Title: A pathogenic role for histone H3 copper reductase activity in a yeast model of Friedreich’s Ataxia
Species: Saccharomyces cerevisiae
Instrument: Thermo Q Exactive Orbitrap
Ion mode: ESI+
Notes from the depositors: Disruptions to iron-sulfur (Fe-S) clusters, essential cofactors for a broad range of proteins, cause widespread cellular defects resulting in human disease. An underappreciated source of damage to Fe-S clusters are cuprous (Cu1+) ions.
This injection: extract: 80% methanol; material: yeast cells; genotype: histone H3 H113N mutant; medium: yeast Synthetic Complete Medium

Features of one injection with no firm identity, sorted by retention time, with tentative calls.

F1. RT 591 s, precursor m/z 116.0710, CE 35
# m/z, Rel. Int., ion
116.0708, 50.9, precursor
70.0658, 100.0, C4H8N+ pyrrolinium (proline/pyrrolidine immonium)
Assignment: Likely Proline, O=C(O)C1CCCN1 (C5H9NO2, [M+H]+). Class: Carboxylic acids and derivatives.
Candidates for C5H9NO2 [M+H]+, with the chance of each: Proline, O=C(O)C1CCCN1 (0.78); none of these (0.22)

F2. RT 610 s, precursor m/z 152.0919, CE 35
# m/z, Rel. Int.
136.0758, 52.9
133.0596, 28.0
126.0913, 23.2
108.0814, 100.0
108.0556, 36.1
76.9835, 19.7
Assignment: By mass alone: 108.0556 C5H6N3+. Formula: undetermined. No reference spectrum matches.

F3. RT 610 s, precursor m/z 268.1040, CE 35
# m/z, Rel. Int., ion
147.0468, 11.2, 
146.0433, 14.4, 
136.0618, 100.0, C5H6N5+
123.0750, 43.4, 
122.0714, 49.3, C6H8N3+
Assignment: [M+H]+ of C10H13N5O4; a weak lead is Adenosine, Nc1ncnc2c1ncn2C1OC(CO)C(O)C1O or something close to it.
Candidates for C10H13N5O4 [M+H]+, with the chance of each: Adenosine, Nc1ncnc2c1ncn2C1OC(CO)C(O)C1O (0.22); none of these (0.78)

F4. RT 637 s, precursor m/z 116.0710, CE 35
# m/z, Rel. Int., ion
116.0708, 47.2, precursor
70.0658, 100.0, C4H8N+ pyrrolinium (proline/pyrrolidine immonium)
Assignment: Likely Proline, O=C(O)C1CCCN1 (C5H9NO2, [M+H]+). A better scan would help confirm this.
Candidates for C5H9NO2 [M+H]+, with the chance of each: Proline, O=C(O)C1CCCN1 (0.73); none of these (0.27)

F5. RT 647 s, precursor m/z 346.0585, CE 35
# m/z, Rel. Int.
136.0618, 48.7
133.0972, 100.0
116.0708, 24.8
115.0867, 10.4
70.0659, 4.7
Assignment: By mass alone: 136.0618 C5H6N5+, 133.0972 C5H13N2O2+, 116.0708 C5H10NO2+, 115.0867 C5H11N2O+. Possible markers: 136.0618 (protonated adenine). Formula: undetermined. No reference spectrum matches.

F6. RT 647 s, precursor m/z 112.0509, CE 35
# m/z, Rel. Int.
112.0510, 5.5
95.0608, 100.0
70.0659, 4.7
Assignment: C4H6N3O+; most likely C4H5N3O as [M+H]+. No structure assigned. Much of the strong signal is not assigned to this ion. The spectrum may be mixed.

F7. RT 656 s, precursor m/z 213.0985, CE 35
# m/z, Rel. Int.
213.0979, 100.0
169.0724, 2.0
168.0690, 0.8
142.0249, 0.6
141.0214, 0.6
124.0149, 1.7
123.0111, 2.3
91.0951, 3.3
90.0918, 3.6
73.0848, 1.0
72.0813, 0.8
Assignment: Composition C7H18NO4S+; not identified further. What was isolated is the M+1 isotope of that ion.

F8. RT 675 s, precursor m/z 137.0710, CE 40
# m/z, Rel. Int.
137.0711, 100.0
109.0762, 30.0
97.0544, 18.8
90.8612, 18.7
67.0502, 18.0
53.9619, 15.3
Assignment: Composition C7H9N2O+; not identified further. The spectrum may be mixed.
